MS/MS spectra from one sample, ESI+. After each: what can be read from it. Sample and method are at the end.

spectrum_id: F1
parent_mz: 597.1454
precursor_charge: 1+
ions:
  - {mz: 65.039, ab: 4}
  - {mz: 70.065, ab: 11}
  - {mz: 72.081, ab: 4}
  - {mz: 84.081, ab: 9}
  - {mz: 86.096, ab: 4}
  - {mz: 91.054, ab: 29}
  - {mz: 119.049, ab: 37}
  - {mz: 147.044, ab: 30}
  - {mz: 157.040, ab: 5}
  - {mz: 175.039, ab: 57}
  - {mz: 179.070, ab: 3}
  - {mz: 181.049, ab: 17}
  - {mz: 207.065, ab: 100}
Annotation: Small ions: 91.054 C7H7+, 84.081 C5H10N+, 70.065 C4H8N+. It comes off at 232 s.

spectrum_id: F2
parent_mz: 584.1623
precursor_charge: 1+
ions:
  - {mz: 70.065, ab: 20}
  - {mz: 72.081, ab: 4}
  - {mz: 84.044, ab: 5}
  - {mz: 84.081, ab: 12}
  - {mz: 86.096, ab: 10}
  - {mz: 89.039, ab: 5, assignment: "C7H5+"}
  - {mz: 97.028, ab: 8, assignment: "C5H5O2+"}
  - {mz: 110.071, ab: 5}
  - {mz: 116.071, ab: 4}
  - {mz: 117.034, ab: 15, assignment: "C8H5O+"}
  - {mz: 120.080, ab: 4}
  - {mz: 137.096, ab: 4}
  - {mz: 145.028, ab: 52, assignment: "C9H5O2+"}
  - {mz: 149.060, ab: 8, assignment: "C9H9O2+"}
  - {mz: 177.055, ab: 100, assignment: "C10H9O3+"}
  - {mz: 181.049, ab: 19, assignment: "C9H9O4+"}
  - {mz: 213.124, ab: 4}
Annotation: Best ion formula, uncertain: C25H30NO15+. It comes off at 233 s.

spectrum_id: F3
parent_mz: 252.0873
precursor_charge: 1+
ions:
  - {mz: 103.054, ab: 7, assignment: "C8H7+ loss of C4H7NO5"}
  - {mz: 118.065, ab: 10, assignment: "C8H8N+ loss of C4H6O5"}
  - {mz: 120.081, ab: 100, assignment: "C8H10N+ phenylalanine immonium"}
  - {mz: 146.060, ab: 19, assignment: "C9H8NO+ loss of C3H6O4"}
  - {mz: 177.054, ab: 5, assignment: "C10H9O3+ loss of C2H5NO2"}
  - {mz: 188.071, ab: 17, assignment: "C11H10NO2+ loss of CH2O2 + H2O"}
  - {mz: 206.081, ab: 63, assignment: "C11H12NO3+ loss of CH2O2"}
  - {mz: 210.094, ab: 4}
  - {mz: 234.076, ab: 4, assignment: "C12H12NO4+ loss of H2O"}
  - {mz: 234.148, ab: 3}
  - {mz: 238.091, ab: 4}
Annotation: [M+H]+ of C12H13NO5, probably n-carboxyacetyl-d-phenylalanine, O=C(O)CC(=O)NC(Cc1ccccc1)C(=O)O. It comes off at 237 s.
Candidates for C12H13NO5 [M+H]+, with the chance of each: n-carboxyacetyl-d-phenylalanine, O=C(O)CC(=O)NC(Cc1ccccc1)C(=O)O (0.74); something else (0.26)

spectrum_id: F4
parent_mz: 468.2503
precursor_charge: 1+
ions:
  - {mz: 70.065, ab: 16, assignment: "C4H8N+"}
  - {mz: 72.081, ab: 43, assignment: "C4H10N+"}
  - {mz: 84.044, ab: 6, assignment: "C4H6NO+"}
  - {mz: 84.081, ab: 14, assignment: "C5H10N+"}
  - {mz: 86.096, ab: 13, assignment: "C5H12N+"}
  - {mz: 91.054, ab: 4, assignment: "C7H7+"}
  - {mz: 112.112, ab: 4, assignment: "C7H14N+"}
  - {mz: 116.071, ab: 10, assignment: "C5H10NO2+"}
  - {mz: 117.034, ab: 19, assignment: "C8H5O+"}
  - {mz: 119.049, ab: 14, assignment: "C8H7O+"}
  - {mz: 120.081, ab: 4, assignment: "C8H10N+"}
  - {mz: 145.028, ab: 59, assignment: "C9H5O2+"}
  - {mz: 147.044, ab: 76, assignment: "C9H7O2+"}
  - {mz: 149.060, ab: 7, assignment: "C9H9O2+"}
  - {mz: 177.055, ab: 100, assignment: "C10H9O3+"}
  - {mz: 204.102, ab: 36, assignment: "C12H14NO2+"}
  - {mz: 234.112, ab: 25, assignment: "C13H16NO3+"}
  - {mz: 275.175, ab: 5, assignment: "C16H23N2O2+ loss of C10H11NO3"}
  - {mz: 292.201, ab: 33, assignment: "C16H26N3O2+ loss of C10H8O3"}
  - {mz: 304.201, ab: 5, assignment: "C17H26N3O2+ loss of C9H8O3"}
  - {mz: 322.212, ab: 20, assignment: "C17H28N3O3+ loss of C9H6O2"}
  - {mz: 468.249, ab: 83, assignment: "precursor"}
Annotation: Tentatively COc1cc(C=CC(=O)NCCCNCCCCNC(=O)C=Cc2ccc(O)cc2)ccc1O or a related isomer (C26H33N3O5, [M+H]+). Class: Cinnamic acids and derivatives. It comes off at 237 s.
Candidates for C26H33N3O5 [M+H]+, with the chance of each: COc1cc(C=CC(=O)N(CCCCN)CCCNC(=O)C=Cc2ccc(O)cc2)ccc1O (0.18); COc1cc(C=CC(=O)NCCCN(CCCCN)C(=O)C=Cc2ccc(O)cc2)ccc1O (0.10); COc1cc(C=CC(=O)NCCCCNCCCNC(=O)C=Cc2ccc(O)cc2)ccc1O (0.04); COc1cc(C=CC(=O)NCCCNCCCCNC(=O)C=Cc2ccc(O)cc2)ccc1O (0.04); something else (0.64)

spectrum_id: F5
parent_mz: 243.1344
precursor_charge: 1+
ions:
  - {mz: 68.050, ab: 9, assignment: "C4H6N+ loss of C7H13NO4"}
  - {mz: 69.070, ab: 7, assignment: "C5H9+ loss of C6H10N2O4"}
  - {mz: 70.065, ab: 10, assignment: "C4H8N+ loss of C7H11NO4"}
  - {mz: 84.044, ab: 97, assignment: "C4H6NO+ loss of C7H13NO3"}
  - {mz: 86.096, ab: 100, assignment: "C5H12N+ loss of C6H7NO4"}
  - {mz: 91.054, ab: 25, assignment: "C7H7+ loss of C4H12N2O4"}
  - {mz: 103.054, ab: 6, assignment: "C8H7+ loss of C3H12N2O4"}
  - {mz: 114.055, ab: 6, assignment: "C5H8NO2+ loss of C6H11NO2"}
  - {mz: 119.086, ab: 29, assignment: "C9H11+ loss of C2H8N2O4"}
  - {mz: 129.066, ab: 8, assignment: "C5H9N2O2+ loss of C6H10O2"}
  - {mz: 132.102, ab: 45, assignment: "C6H14NO2+ loss of C5H5NO2"}
  - {mz: 133.101, ab: 10, assignment: "C10H13+ loss of CH6N2O4"}
  - {mz: 137.096, ab: 9, assignment: "C9H13O+ loss of C2H6N2O3"}
  - {mz: 160.112, ab: 56}
  - {mz: 161.096, ab: 7}
  - {mz: 165.091, ab: 9, assignment: "C10H13O2+ loss of CH6N2O2"}
  - {mz: 170.097, ab: 19}
  - {mz: 179.107, ab: 24}
  - {mz: 187.123, ab: 72}
  - {mz: 197.128, ab: 45, assignment: "C10H17N2O2+ loss of CH2O2"}
  - {mz: 215.118, ab: 66}
  - {mz: 243.132, ab: 15, assignment: "precursor"}
Annotation: C11H19N2O4+; most likely C11H18N2O4 as [M+H]+. No structure assigned. This scan alone may not settle the call. It comes off at 238 s.
Candidates for C11H18N2O4 [M+H]+, with the chance of each: 3-(5-butan-2-yl-3,6-dioxopiperazin-2-yl)propanoic acid, CCC(C)C1NC(=O)C(CCC(=O)O)NC1=O (0.06); PyroglutamylIsoleucine, CCC(C)C(NC(=O)C1CCC(=O)N1)C(=O)O (0.05); Pyroglutamylleucine, CC(C)CC(NC(=O)C1CCC(=O)N1)C(=O)O (0.04); something else (0.85)

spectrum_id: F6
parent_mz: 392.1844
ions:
  - {mz: 70.029, ab: 26, assignment: "C3H4NO+"}
  - {mz: 70.065, ab: 35, assignment: "C4H8N+"}
  - {mz: 84.081, ab: 43, assignment: "C5H10N+"}
  - {mz: 85.040, ab: 20, assignment: "C3H5N2O+"}
  - {mz: 86.096, ab: 81, assignment: "C5H12N+"}
  - {mz: 88.039, ab: 19, assignment: "C3H6NO2+"}
  - {mz: 102.055, ab: 40, assignment: "C4H8NO2+"}
  - {mz: 107.049, ab: 19, assignment: "C7H7O+"}
  - {mz: 116.071, ab: 34, assignment: "C5H10NO2+"}
  - {mz: 120.081, ab: 60, assignment: "C8H10N+"}
  - {mz: 130.065, ab: 35, assignment: "C9H8N+"}
  - {mz: 136.076, ab: 74, assignment: "C8H10NO+"}
  - {mz: 141.102, ab: 51, assignment: "C7H13N2O+"}
  - {mz: 170.117, ab: 29, assignment: "C9H16NO2+"}
  - {mz: 182.081, ab: 21, assignment: "C9H12NO3+"}
  - {mz: 185.092, ab: 23, assignment: "C8H13N2O3+"}
  - {mz: 211.108, ab: 32, assignment: "C10H15N2O3+ loss of C6H15NO3S"}
  - {mz: 215.139, ab: 100, assignment: "C10H19N2O3+ loss of C6H11NO3S"}
  - {mz: 233.094, ab: 33}
  - {mz: 243.134, ab: 20, assignment: "C11H19N2O4+ loss of C5H11NO2S"}
  - {mz: 249.123, ab: 23, assignment: "C13H17N2O3+ loss of C3H13NO3S"}
  - {mz: 261.087, ab: 22}
Annotation: C16H30N3O6S+; most likely C16H29N3O6S as [M+H]+. No structure assigned. Class: Polypeptides. It comes off at 238 s.

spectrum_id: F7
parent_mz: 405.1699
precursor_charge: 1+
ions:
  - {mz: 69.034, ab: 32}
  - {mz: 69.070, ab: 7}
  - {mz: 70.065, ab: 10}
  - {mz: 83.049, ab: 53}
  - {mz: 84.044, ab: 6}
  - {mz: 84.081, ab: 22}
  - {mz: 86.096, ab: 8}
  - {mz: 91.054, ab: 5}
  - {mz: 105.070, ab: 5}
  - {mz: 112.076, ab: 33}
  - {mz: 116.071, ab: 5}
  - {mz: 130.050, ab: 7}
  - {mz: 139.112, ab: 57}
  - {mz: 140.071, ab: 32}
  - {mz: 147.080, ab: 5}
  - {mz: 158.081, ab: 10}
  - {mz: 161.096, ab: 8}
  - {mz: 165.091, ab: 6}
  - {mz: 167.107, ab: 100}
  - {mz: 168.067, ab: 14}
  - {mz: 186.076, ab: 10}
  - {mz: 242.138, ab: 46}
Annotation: Tentative formulas, best first: C17H29N2O7S+ (score 0.57, explains 96%). If C17H29N2O7S+: main product ions: 242.138 C12H20NO4+, 186.076 C8H12NO4+, 168.067 C8H10NO3+, 167.107 C10H15O2+, 165.091 C10H13O2+, 161.096 C11H13O+, 158.081 C7H12NO3+, 147.080 C10H11O+, 140.071 C7H10NO2+, 139.112 C9H15O+, 130.050 C5H8NO3+, 116.071 C5H10NO2+, 112.076 C6H10NO+, 105.070 C8H9+, 91.054 C7H7+, 86.096 C5H12N+, 84.081 C5H10N+, 84.044 C4H6NO+, 83.049 C5H7O+, 70.065 C4H8N+, 69.070 C5H9+, 69.034 C4H5O+. It comes off at 239 s.

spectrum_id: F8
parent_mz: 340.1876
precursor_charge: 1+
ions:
  - {mz: 69.070, ab: 3}
  - {mz: 70.065, ab: 46, assignment: "C4H8N+"}
  - {mz: 84.044, ab: 17, assignment: "C4H6NO+"}
  - {mz: 84.081, ab: 4, assignment: "C5H10N+"}
  - {mz: 86.096, ab: 22, assignment: "C5H12N+"}
  - {mz: 116.071, ab: 100, assignment: "C5H10NO2+"}
  - {mz: 120.081, ab: 6, assignment: "C8H10N+"}
  - {mz: 129.066, ab: 7, assignment: "C5H9N2O2+"}
  - {mz: 147.092, ab: 6, assignment: "C9H11N2+ loss of C7H15NO5"}
  - {mz: 197.129, ab: 15, assignment: "C10H17N2O2+ loss of C6H9NO3"}
Annotation: Tentatively CCC(C)C(NC(=O)C1CCC(=O)N1)C(=O)N1CCCC1C(=O)O or a related isomer (C16H25N3O5, [M+H]+). It comes off at 240 s.
Candidates for C16H25N3O5 [M+H]+, with the chance of each: CCC(C)C(NC(=O)C1CCC(=O)N1)C(=O)N1CCCC1C(=O)O (0.59); CC(C)CC(NC(=O)C1CCC(=O)N1)C(=O)N1CCCC1C(=O)O (0.11); something else (0.30)

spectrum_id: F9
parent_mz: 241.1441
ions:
  - {mz: 59.049, ab: 100, assignment: "C3H7O+ loss of C10H14O3"}
  - {mz: 60.053, ab: 36}
  - {mz: 69.034, ab: 40, assignment: "C4H5O+ loss of C9H16O3"}
  - {mz: 69.070, ab: 32, assignment: "C5H9+ loss of C8H12O4"}
  - {mz: 81.070, ab: 20, assignment: "C6H9+ loss of C7H12O4"}
  - {mz: 83.049, ab: 26, assignment: "C5H7O+ loss of C8H14O3"}
  - {mz: 83.086, ab: 19, assignment: "C6H11+ loss of C7H10O4"}
  - {mz: 93.070, ab: 45, assignment: "C7H9+ loss of C6H12O4"}
  - {mz: 95.086, ab: 29, assignment: "C7H11+ loss of C6H10O4"}
  - {mz: 103.075, ab: 49, assignment: "C5H11O2+ loss of C8H10O2"}
  - {mz: 104.079, ab: 46}
  - {mz: 107.086, ab: 19, assignment: "C8H11+ loss of C5H10O4"}
  - {mz: 111.081, ab: 41, assignment: "C7H11O+ loss of C6H10O3"}
  - {mz: 129.055, ab: 23, assignment: "C6H9O3+ loss of C7H12O"}
  - {mz: 129.091, ab: 26, assignment: "C7H13O2+ loss of C6H8O2"}
  - {mz: 143.070, ab: 18, assignment: "C7H11O3+ loss of C6H10O"}
  - {mz: 157.086, ab: 24, assignment: "C8H13O3+ loss of C5H8O"}
  - {mz: 177.127, ab: 17, assignment: "C12H17O+ loss of CH2O2 + H2O"}
  - {mz: 195.138, ab: 26, assignment: "C12H19O2+ loss of CH2O2"}
  - {mz: 223.133, ab: 18, assignment: "C13H19O3+ loss of H2O"}
  - {mz: 224.158, ab: 22}
  - {mz: 241.144, ab: 94, assignment: "precursor"}
Annotation: C13H21O4+; most likely C13H20O4 as [M+H]+. No structure assigned. It comes off at 240 s.

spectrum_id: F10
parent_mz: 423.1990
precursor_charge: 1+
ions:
  - {mz: 67.054, ab: 5, assignment: "C5H7+"}
  - {mz: 79.054, ab: 5, assignment: "C6H7+"}
  - {mz: 81.070, ab: 8, assignment: "C6H9+"}
  - {mz: 84.081, ab: 100, assignment: "C5H10N+"}
  - {mz: 95.086, ab: 21, assignment: "C7H11+"}
  - {mz: 123.081, ab: 47, assignment: "C8H11O+"}
  - {mz: 129.102, ab: 16, assignment: "C6H13N2O+"}
  - {mz: 130.086, ab: 8, assignment: "C6H12NO2+"}
  - {mz: 171.083, ab: 5, assignment: "C9H15OS+"}
  - {mz: 187.079, ab: 11, assignment: "C9H15O2S+"}
  - {mz: 189.124, ab: 8, assignment: "C8H17N2O3+"}
  - {mz: 206.154, ab: 5, assignment: "C13H20NO+"}
  - {mz: 235.082, ab: 18, assignment: "C10H19O2S2+ loss of C8H16N2O3"}
  - {mz: 254.157, ab: 14, assignment: "C14H24NOS+ loss of C4H11NO4S"}
  - {mz: 318.155, ab: 25, assignment: "C15H28NO2S2+ loss of C3H7NO3"}
  - {mz: 359.199, ab: 16, assignment: "C17H31N2O4S+ loss of CH4OS"}
  - {mz: 405.188, ab: 10, assignment: "C18H33N2O4S2+ loss of H2O"}
  - {mz: 423.197, ab: 32, assignment: "precursor"}
Annotation: C18H35N2O5S2+; most likely C18H34N2O5S2 as [M+H]+. No structure assigned. Class: Carboxylic acids and derivatives. It comes off at 242 s.

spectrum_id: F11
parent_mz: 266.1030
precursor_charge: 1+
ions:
  - {mz: 55.018, ab: 5, assignment: "C3H3O+"}
  - {mz: 73.028, ab: 6, assignment: "C3H5O2+ loss of C10H11NO3"}
  - {mz: 101.023, ab: 16, assignment: "C4H5O3+ from *C(=O)CCC(=O)O"}
  - {mz: 103.054, ab: 8, assignment: "C8H7+ loss of C5H9NO5"}
  - {mz: 120.081, ab: 100, assignment: "C8H10N+ phenylalanine immonium"}
  - {mz: 131.049, ab: 3}
  - {mz: 166.086, ab: 15, assignment: "C9H12NO2+ from *NC(Cc1ccccc1)C(=O)O"}
  - {mz: 202.086, ab: 16, assignment: "C12H12NO2+ loss of CH2O2 + H2O"}
  - {mz: 220.097, ab: 10, assignment: "C12H14NO3+ loss of CH2O2"}
  - {mz: 230.081, ab: 3}
  - {mz: 248.091, ab: 7, assignment: "C13H14NO4+ loss of H2O"}
Annotation: [M+H]+ of C13H15NO5, probably N-succinyl-phenylalanine, O=C(O)CCC(=O)NC(Cc1ccccc1)C(=O)O. Class: Carboxylic acids and derivatives. It comes off at 243 s.
Candidates for C13H15NO5 [M+H]+, with the chance of each: N-succinyl-phenylalanine, O=C(O)CCC(=O)NC(Cc1ccccc1)C(=O)O (0.74); something else (0.26)

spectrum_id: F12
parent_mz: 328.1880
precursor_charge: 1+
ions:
  - {mz: 56.050, ab: 6, assignment: "C3H6N+"}
  - {mz: 69.070, ab: 12, assignment: "C5H9+"}
  - {mz: 70.029, ab: 14, assignment: "C3H4NO+"}
  - {mz: 70.065, ab: 42, assignment: "C4H8N+"}
  - {mz: 72.081, ab: 20, assignment: "C4H10N+"}
  - {mz: 84.081, ab: 8, assignment: "C5H10N+"}
  - {mz: 86.096, ab: 57, assignment: "C5H12N+"}
  - {mz: 87.055, ab: 6, assignment: "C3H7N2O+"}
  - {mz: 99.055, ab: 10, assignment: "C4H7N2O+"}
  - {mz: 112.112, ab: 7, assignment: "C7H14N+"}
  - {mz: 113.108, ab: 7, assignment: "C6H13N2+"}
  - {mz: 115.050, ab: 47, assignment: "C4H7N2O2+"}
  - {mz: 116.071, ab: 40, assignment: "C5H10NO2+"}
  - {mz: 138.092, ab: 17, assignment: "C8H12NO+ loss of C7H14N2O4"}
  - {mz: 141.102, ab: 22, assignment: "C7H13N2O+ loss of C8H13NO4"}
  - {mz: 155.118, ab: 66, assignment: "C8H15N2O+ loss of C7H11NO4"}
  - {mz: 169.097, ab: 10, assignment: "C8H13N2O2+ loss of C7H13NO3"}
  - {mz: 183.113, ab: 100, assignment: "C9H15N2O2+ loss of C6H11NO3"}
  - {mz: 211.108, ab: 23, assignment: "C10H15N2O3+ loss of C5H11NO2"}
  - {mz: 215.140, ab: 10, assignment: "C10H19N2O3+ loss of C5H7NO2"}
  - {mz: 282.181, ab: 54, assignment: "C14H24N3O3+ loss of CH2O2"}
  - {mz: 328.187, ab: 17, assignment: "precursor"}
Annotation: Best ion formula, uncertain: C15H26N3O5+. It comes off at 243 s.

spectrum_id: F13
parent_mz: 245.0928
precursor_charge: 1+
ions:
  - {mz: 69.070, ab: 5, assignment: "C5H9+ loss of C8H4N2O3"}
  - {mz: 86.060, ab: 16, assignment: "C4H8NO+ loss of C9H5NO2"}
  - {mz: 86.096, ab: 74}
  - {mz: 114.055, ab: 8, assignment: "C5H8NO2+ loss of C8H5NO"}
  - {mz: 119.086, ab: 5, assignment: "C9H11+ loss of C4H2N2O3"}
  - {mz: 121.101, ab: 7}
  - {mz: 130.065, ab: 9, assignment: "C9H8N+ loss of C4H5NO3"}
  - {mz: 132.081, ab: 55, assignment: "C9H10N+ loss of C4H3NO3"}
  - {mz: 132.102, ab: 29}
  - {mz: 142.066, ab: 6, assignment: "C10H8N+ loss of C3H5NO3"}
  - {mz: 156.081, ab: 6, assignment: "C11H10N+ loss of C2H3NO3"}
  - {mz: 157.076, ab: 9, assignment: "C10H9N2+ loss of C3H4O3"}
  - {mz: 158.083, ab: 5}
  - {mz: 159.092, ab: 100, assignment: "C10H11N2+ loss of C3H2O3"}
  - {mz: 160.075, ab: 11, assignment: "C10H10NO+ loss of C3H3NO2"}
  - {mz: 182.081, ab: 6}
  - {mz: 184.076, ab: 18, assignment: "C12H10NO+ loss of CH3NO2"}
  - {mz: 185.071, ab: 52, assignment: "C11H9N2O+ loss of C2H4O2"}
  - {mz: 200.071, ab: 7, assignment: "C12H10NO2+ loss of CH3NO"}
  - {mz: 201.102, ab: 20, assignment: "C12H13N2O+ loss of CO2"}
  - {mz: 227.082, ab: 43, assignment: "C13H11N2O2+ loss of H2O"}
  - {mz: 245.092, ab: 38, assignment: "precursor"}
Annotation: The ion is C13H13N2O3+. This scan alone may not settle the call. It comes off at 243 s.

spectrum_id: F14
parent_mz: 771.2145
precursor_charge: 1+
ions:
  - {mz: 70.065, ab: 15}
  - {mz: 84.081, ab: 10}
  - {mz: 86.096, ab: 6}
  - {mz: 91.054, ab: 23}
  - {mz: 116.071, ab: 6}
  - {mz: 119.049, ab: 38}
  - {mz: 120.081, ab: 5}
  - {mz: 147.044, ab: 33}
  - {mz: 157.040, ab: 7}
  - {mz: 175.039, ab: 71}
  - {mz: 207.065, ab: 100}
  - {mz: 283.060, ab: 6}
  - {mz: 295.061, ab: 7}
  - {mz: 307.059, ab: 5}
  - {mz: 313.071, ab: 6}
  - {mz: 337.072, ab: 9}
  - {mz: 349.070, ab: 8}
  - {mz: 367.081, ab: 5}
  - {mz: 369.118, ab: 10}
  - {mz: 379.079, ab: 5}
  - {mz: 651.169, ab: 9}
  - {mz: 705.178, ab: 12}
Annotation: Small ions: 116.071 C5H10NO2+, 91.054 C7H7+, 86.096 C5H12N+, 84.081 C5H10N+, 70.065 C4H8N+. It comes off at 244 s.

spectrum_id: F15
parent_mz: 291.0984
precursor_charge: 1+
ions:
  - {mz: 115.054, ab: 4, assignment: "C9H7+ loss of C5H8N2O5"}
  - {mz: 118.065, ab: 10, assignment: "C8H8N+ loss of C6H7NO5"}
  - {mz: 130.065, ab: 100, assignment: "C9H8N+ loss of C5H7NO5"}
  - {mz: 132.081, ab: 32, assignment: "C9H10N+ loss of C5H5NO5"}
  - {mz: 142.065, ab: 11, assignment: "C10H8N+ loss of C4H7NO5"}
  - {mz: 144.081, ab: 6, assignment: "C10H10N+ loss of C4H5NO5"}
  - {mz: 146.060, ab: 22, assignment: "C9H8NO+ loss of C5H7NO4"}
  - {mz: 157.076, ab: 6, assignment: "C10H9N2+ loss of C4H6O5"}
  - {mz: 158.084, ab: 5}
  - {mz: 159.092, ab: 91, assignment: "C10H11N2+ loss of C4H4O5"}
  - {mz: 160.076, ab: 7, assignment: "C10H10NO+ loss of C4H5NO4"}
  - {mz: 170.060, ab: 33, assignment: "C11H8NO+ loss of C3H7NO4"}
  - {mz: 183.092, ab: 5, assignment: "C12H11N2+ loss of C2H4O5"}
  - {mz: 184.076, ab: 17, assignment: "C12H10NO+ loss of C2H5NO4"}
  - {mz: 185.071, ab: 47, assignment: "C11H9N2O+ loss of C3H6O4"}
  - {mz: 187.087, ab: 5, assignment: "C11H11N2O+ loss of C3H4O4"}
  - {mz: 188.071, ab: 41, assignment: "C11H10NO2+ loss of C3H5NO3"}
  - {mz: 200.071, ab: 9, assignment: "C12H10NO2+ loss of C2H5NO3"}
  - {mz: 201.102, ab: 13, assignment: "C12H13N2O+ loss of C2H2O4"}
  - {mz: 227.081, ab: 44, assignment: "C13H11N2O2+ loss of CH2O2 + H2O"}
  - {mz: 245.092, ab: 98, assignment: "C13H13N2O3+ loss of CH2O2"}
  - {mz: 273.087, ab: 14, assignment: "C14H13N2O4+ loss of H2O"}
Annotation: Tentatively Malonyltryptophan, O=C(O)CC(=O)NC(Cc1c[nH]c2ccccc12)C(=O)O (C14H14N2O5, [M+H]+). Class: Carboxylic acids and derivatives. It comes off at 245 s.
Candidates for C14H14N2O5 [M+H]+, with the chance of each: Malonyltryptophan, O=C(O)CC(=O)NC(Cc1c[nH]c2ccccc12)C(=O)O (0.68); something else (0.32)

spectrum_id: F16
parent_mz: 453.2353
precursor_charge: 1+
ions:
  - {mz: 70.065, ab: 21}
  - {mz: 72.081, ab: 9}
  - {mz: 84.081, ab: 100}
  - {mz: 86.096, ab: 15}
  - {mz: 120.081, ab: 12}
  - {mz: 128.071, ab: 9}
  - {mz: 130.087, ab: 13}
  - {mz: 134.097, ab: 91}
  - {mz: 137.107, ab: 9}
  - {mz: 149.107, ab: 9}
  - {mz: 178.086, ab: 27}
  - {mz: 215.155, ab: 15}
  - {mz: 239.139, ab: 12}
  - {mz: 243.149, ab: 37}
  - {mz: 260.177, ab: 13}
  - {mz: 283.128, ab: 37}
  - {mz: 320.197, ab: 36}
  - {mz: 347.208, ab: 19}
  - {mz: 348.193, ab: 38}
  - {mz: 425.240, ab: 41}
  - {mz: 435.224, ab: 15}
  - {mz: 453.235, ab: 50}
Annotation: Tentative formulas, best first: C21H33N4O7+ (score 0.55, explains 100%). If right, neutral C21H32N4O7, [M+H]+. If C21H33N4O7+: peaks explained: 435.224 C21H31N4O6+, 425.240 C20H33N4O6+, 320.197 C17H26N3O3+, 283.128 C13H19N2O5+, 243.149 C15H19N2O+, 239.139 C12H19N2O3+, 215.155 C14H19N2+, 178.086 C10H12NO2+, 149.107 C9H13N2+, 137.107 C8H13N2+, 134.097 C9H12N+, 130.087 C6H12NO2+, 128.071 C6H10NO2+, 120.081 C8H10N+, 86.096 C5H12N+, 84.081 C5H10N+, 72.081 C4H10N+, 70.065 C4H8N+. Neutral losses: H2O to 435.224, CO to 425.240. It comes off at 245 s.

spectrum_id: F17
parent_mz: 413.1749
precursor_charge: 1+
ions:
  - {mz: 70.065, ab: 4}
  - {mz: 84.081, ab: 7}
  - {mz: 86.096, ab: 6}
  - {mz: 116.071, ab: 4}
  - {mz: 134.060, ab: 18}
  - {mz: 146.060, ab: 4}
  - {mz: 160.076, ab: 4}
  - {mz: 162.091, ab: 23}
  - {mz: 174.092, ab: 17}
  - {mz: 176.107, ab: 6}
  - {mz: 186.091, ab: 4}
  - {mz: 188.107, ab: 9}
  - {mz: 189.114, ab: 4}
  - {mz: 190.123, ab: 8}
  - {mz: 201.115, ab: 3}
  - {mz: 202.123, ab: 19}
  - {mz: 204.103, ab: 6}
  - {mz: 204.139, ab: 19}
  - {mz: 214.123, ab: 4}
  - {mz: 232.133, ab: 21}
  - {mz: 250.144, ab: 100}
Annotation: Tentative formulas, best first: C19H29N2O6S+ (score 0.64, explains 100%). If right, neutral C19H28N2O6S, [M+H]+. If C19H29N2O6S+: assigned ions: 250.144 C14H20NO3+, 232.133 C14H18NO2+, 204.139 C13H18NO+, 204.103 C12H14NO2+, 202.123 C13H16NO+, 190.123 C12H16NO+, 188.107 C12H14NO+, 186.091 C12H12NO+, 176.107 C11H14NO+, 174.092 C11H12NO+, 162.091 C10H12NO+, 160.076 C10H10NO+, 146.060 C9H8NO+, 134.060 C8H8NO+, 86.096 C5H12N+, 84.081 C5H10N+. It comes off at 247 s.

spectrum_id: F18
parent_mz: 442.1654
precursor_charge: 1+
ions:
  - {mz: 70.065, ab: 23, assignment: "C4H8N+"}
  - {mz: 84.044, ab: 13, assignment: "C4H6NO+"}
  - {mz: 84.081, ab: 58, assignment: "C5H10N+"}
  - {mz: 86.097, ab: 34, assignment: "C5H12N+"}
  - {mz: 88.022, ab: 28, assignment: "C3H6NS+"}
  - {mz: 104.107, ab: 13, assignment: "C5H14NO+"}
  - {mz: 116.017, ab: 34, assignment: "C4H6NOS+"}
  - {mz: 116.071, ab: 23, assignment: "C5H10NO2+"}
  - {mz: 130.050, ab: 21, assignment: "C5H8NO3+"}
  - {mz: 134.096, ab: 100, assignment: "C9H12N+"}
  - {mz: 162.022, ab: 47, assignment: "C5H8NO3S+"}
  - {mz: 166.069, ab: 26, assignment: "C9H12NS+"}
  - {mz: 190.069, ab: 24, assignment: "C11H12NS+"}
  - {mz: 206.063, ab: 21, assignment: "C11H12NOS+"}
  - {mz: 220.134, ab: 14, assignment: "C13H18NO2+"}
  - {mz: 232.079, ab: 23, assignment: "C13H14NOS+"}
  - {mz: 239.139, ab: 25, assignment: "C12H19N2O3+"}
  - {mz: 249.106, ab: 14, assignment: "C13H17N2OS+ loss of C6H11NO6"}
  - {mz: 295.112, ab: 27, assignment: "C14H19N2O3S+ loss of C5H9NO4"}
  - {mz: 313.120, ab: 25}
  - {mz: 337.121, ab: 49, assignment: "C16H21N2O4S+ loss of C3H7NO3"}
  - {mz: 382.142, ab: 34, assignment: "C17H24N3O5S+ loss of C2H4O2"}
Annotation: C19H28N3O7S+; most likely C19H27N3O7S as [M+H]+. No structure assigned. This scan alone may not settle the call. It comes off at 253 s.

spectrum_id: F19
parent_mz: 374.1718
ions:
  - {mz: 60.045, ab: 4}
  - {mz: 70.065, ab: 49, assignment: "C4H8N+"}
  - {mz: 84.044, ab: 15, assignment: "C4H6NO+"}
  - {mz: 84.081, ab: 4, assignment: "C5H10N+"}
  - {mz: 86.096, ab: 57, assignment: "C5H12N+"}
  - {mz: 87.044, ab: 7, assignment: "C4H7O2+"}
  - {mz: 88.039, ab: 9, assignment: "C3H6NO2+"}
  - {mz: 96.081, ab: 3}
  - {mz: 102.055, ab: 22, assignment: "C4H8NO2+"}
  - {mz: 114.055, ab: 7, assignment: "C5H8NO2+"}
  - {mz: 116.071, ab: 100, assignment: "C5H10NO2+"}
  - {mz: 120.081, ab: 44, assignment: "C8H10N+"}
  - {mz: 155.118, ab: 5, assignment: "C8H15N2O+"}
  - {mz: 156.102, ab: 5, assignment: "C8H14NO2+"}
  - {mz: 170.118, ab: 22, assignment: "C9H16NO2+"}
  - {mz: 186.091, ab: 6, assignment: "C12H12NO+ loss of C7H12N2O4"}
  - {mz: 210.128, ab: 3}
  - {mz: 215.139, ab: 80, assignment: "C10H19N2O3+ loss of C9H5NO2"}
  - {mz: 231.113, ab: 13, assignment: "C13H15N2O2+ loss of C6H9NO3"}
  - {mz: 243.134, ab: 22, assignment: "C11H19N2O4+ loss of C8H5NO"}
Annotation: Tentatively O=C1CCC(C(=O)NC(Cc2ccccc2)C(=O)N2CCCC2C(=O)O)N1 or a related isomer (C19H23N3O5, [M+H]+). This scan alone may not settle the call. It comes off at 255 s.
Candidates, with the chance of each: O=C1CCC(C(=O)NC(Cc2ccccc2)C(=O)N2CCCC2C(=O)O)N1 as [M+H]+ (0.56); Glu-Phe-Pro, NC(CCC(=O)O)C(=O)NC(Cc1ccccc1)C(=O)N1CCCC1C(=O)O as [M+H-H2O]+ (0.07); something else (0.37)

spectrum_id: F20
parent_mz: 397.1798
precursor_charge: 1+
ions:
  - {mz: 59.049, ab: 6, assignment: "C3H7O+"}
  - {mz: 84.081, ab: 3}
  - {mz: 137.084, ab: 4}
  - {mz: 148.076, ab: 14, assignment: "C9H10NO+"}
  - {mz: 150.091, ab: 5, assignment: "C9H12NO+"}
  - {mz: 176.107, ab: 11, assignment: "C11H14NO+"}
  - {mz: 188.107, ab: 5, assignment: "C12H14NO+"}
  - {mz: 192.138, ab: 14, assignment: "C12H18NO+"}
  - {mz: 216.138, ab: 13, assignment: "C14H18NO+ loss of C5H11NO4S"}
  - {mz: 234.149, ab: 100, assignment: "C14H20NO2+ loss of C5H9NO3S"}
Annotation: Best ion formula, uncertain: C19H29N2O5S+. It comes off at 255 s.

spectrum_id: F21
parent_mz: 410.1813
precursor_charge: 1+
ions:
  - {mz: 70.065, ab: 5}
  - {mz: 84.081, ab: 6}
  - {mz: 85.028, ab: 4}
  - {mz: 86.096, ab: 7}
  - {mz: 110.072, ab: 4}
  - {mz: 120.081, ab: 4}
  - {mz: 145.089, ab: 7}
  - {mz: 172.076, ab: 6, assignment: "C11H10NO+"}
  - {mz: 173.084, ab: 14, assignment: "C11H11NO+•"}
  - {mz: 186.092, ab: 10, assignment: "C12H12NO+"}
  - {mz: 188.107, ab: 9, assignment: "C12H14NO+"}
  - {mz: 201.115, ab: 76, assignment: "C13H15NO+•"}
  - {mz: 216.139, ab: 100, assignment: "C14H18NO+ loss of C6H10O7"}
  - {mz: 217.065, ab: 3}
  - {mz: 234.148, ab: 11, assignment: "C14H20NO2+ loss of C6H8O6"}
  - {mz: 410.177, ab: 5, assignment: "precursor"}
Annotation: Best ion formula, uncertain: C20H28NO8+. This scan alone may not settle the call. It comes off at 258 s.

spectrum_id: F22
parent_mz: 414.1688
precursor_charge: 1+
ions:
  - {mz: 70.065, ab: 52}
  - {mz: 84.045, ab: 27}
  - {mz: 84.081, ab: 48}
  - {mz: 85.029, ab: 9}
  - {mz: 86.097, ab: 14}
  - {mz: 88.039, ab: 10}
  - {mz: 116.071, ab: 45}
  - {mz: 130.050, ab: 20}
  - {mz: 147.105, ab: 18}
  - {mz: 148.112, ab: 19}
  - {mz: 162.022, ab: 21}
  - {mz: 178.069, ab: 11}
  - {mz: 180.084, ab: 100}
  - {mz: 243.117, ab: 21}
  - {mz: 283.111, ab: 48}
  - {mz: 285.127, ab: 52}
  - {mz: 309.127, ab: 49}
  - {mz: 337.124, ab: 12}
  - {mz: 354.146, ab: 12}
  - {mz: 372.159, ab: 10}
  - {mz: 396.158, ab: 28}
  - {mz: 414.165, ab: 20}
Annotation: Tentative formulas, best first: C18H28N3O6S+ (score 0.09, explains 93%). Neutral losses: H2O to 396.158, C2H2O to 372.159, C2H4O2 to 354.146, C5H7NO3 to 285.127. Small ions: 148.112 C10H14N+, 130.050 C5H8NO3+, 116.071 C5H10NO2+, 88.039 C3H6NO2+, 86.097 C5H12N+, 85.029 C4H5O2+, 84.081 C5H10N+, 84.045 C4H6NO+, 70.065 C4H8N+. It comes off at 260 s.

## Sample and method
Organism or sample type: Mus musculus
Instrument: Q Exactive
Material: feces
Method: Q Exactive
Strain: C57BL/6J
Study: Hyperglycemic Gut Antibiotic Resilience
Keywords: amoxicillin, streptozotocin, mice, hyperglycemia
